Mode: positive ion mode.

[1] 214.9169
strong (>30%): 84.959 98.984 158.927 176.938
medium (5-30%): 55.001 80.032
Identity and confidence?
Likely inorganic or metal-containing ion. tR 13.6 min. CE 35.

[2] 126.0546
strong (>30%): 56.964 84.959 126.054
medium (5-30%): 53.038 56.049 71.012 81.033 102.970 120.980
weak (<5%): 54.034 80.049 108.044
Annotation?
Ion formula C6H8NO2+; adduct and structure open. Some main peaks are unassigned, so the spectrum may be mixed. The spectrum may be mixed. tR 13.6 min. CE 35.

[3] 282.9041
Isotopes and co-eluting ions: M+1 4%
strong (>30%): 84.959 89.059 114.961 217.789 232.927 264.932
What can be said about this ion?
Likely inorganic or metal-containing ion. tR 13.6 min. CE 35.

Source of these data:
Organism: Homo sapiens
MS platform: Obitrap ID-X Tribrid
Sample: clinical group: deceased body donor; material: tibial bone; method: HILIC, positive ESI, metabolomics; decomposition stage: Skeletonised; time: 790 days post-mortem
Dataset: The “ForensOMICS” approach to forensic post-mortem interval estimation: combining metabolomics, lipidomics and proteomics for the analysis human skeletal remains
